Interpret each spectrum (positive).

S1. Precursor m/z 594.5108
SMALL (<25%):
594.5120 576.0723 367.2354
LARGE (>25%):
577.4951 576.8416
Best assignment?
Likely inorganic or metal-containing ion. A better scan would help confirm this. Estimated probability 0.78. Observed at 17.4 min.

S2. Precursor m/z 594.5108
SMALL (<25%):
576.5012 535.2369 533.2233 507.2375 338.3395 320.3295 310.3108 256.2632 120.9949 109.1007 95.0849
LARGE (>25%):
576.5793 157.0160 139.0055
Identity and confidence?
Likely inorganic or metal-containing ion. A better scan would help confirm this. Estimated probability 0.78. Observed at 17.4 min.

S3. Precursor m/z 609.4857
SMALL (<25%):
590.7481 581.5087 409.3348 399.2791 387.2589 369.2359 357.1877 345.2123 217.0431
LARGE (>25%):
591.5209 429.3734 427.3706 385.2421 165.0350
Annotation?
Ion formula probably C40H65O4+. Much of the strong signal is not assigned to this ion. Observed at 17.5 min.

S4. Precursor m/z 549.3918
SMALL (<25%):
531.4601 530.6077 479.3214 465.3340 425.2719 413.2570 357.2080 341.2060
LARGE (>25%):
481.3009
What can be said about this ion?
Ion formula probably C36H53O4+. A better scan would help confirm this. Much of the strong signal is not assigned to this ion. Observed at 17.5 min.

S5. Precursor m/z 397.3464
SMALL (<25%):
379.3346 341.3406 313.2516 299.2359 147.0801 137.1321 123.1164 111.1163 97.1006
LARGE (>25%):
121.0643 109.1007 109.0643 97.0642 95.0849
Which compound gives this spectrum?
Ion formula probably C28H45O+. A better scan would help confirm this. Estimated probability 0.82. Observed at 17.3 min.
Possible structures for C28H44O [M+H]+ (probability): CCC(CCC(C)C1CCC2C1CCC1C2CCC2=CC(=O)C=CC21C)C(C)C: 0.06; CC(C)C(C)CCC(C)C1CCC2C3CCC4=CC(=O)C=CC4(C)C3CCC12C (in silico): 0.06; other: 0.88
Fragment ions: m/z 95.0849 C7H11+; m/z 97.0642 C6H9O+; m/z 97.1006 C7H13+; m/z 109.0643 C7H9O+; m/z 109.1007 C8H13+; m/z 111.1163 C8H15+; m/z 121.0643 C8H9O+; m/z 123.1164 C9H15+; m/z 137.1321 C10H17+; m/z 147.0801 C10H11O+; m/z 299.2359 C21H31O+ loss of C7H14; m/z 313.2516 C22H33O+ loss of C6H12; m/z 379.3346 C28H43+ loss of H2O

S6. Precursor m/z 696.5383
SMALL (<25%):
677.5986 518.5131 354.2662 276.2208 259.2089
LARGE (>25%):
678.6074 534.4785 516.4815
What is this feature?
Composition C40H74NO8+; not identified further. A better scan would help confirm this. Observed at 17.5 min.

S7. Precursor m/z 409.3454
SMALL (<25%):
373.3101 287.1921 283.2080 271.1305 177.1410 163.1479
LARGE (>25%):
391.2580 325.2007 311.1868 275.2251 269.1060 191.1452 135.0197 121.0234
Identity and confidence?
Composition C29H45O+; not identified further. A better scan would help confirm this. Much of the strong signal is not assigned to this ion. Observed at 17.4 min.

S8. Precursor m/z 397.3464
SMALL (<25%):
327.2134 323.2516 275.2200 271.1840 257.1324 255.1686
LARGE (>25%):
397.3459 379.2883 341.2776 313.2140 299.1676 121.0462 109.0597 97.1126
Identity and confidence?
Ion formula probably C28H45O+. A better scan would help confirm this. Much of the strong signal is not assigned to this ion. Observed at 17.3 min.

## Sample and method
Source given for the study: soil microbial community
Acquired on: LTQ Orbitrap Velos Pro
Time: 20 min after wet-up
Treatment: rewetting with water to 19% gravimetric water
Material: arid grassland soil
Method: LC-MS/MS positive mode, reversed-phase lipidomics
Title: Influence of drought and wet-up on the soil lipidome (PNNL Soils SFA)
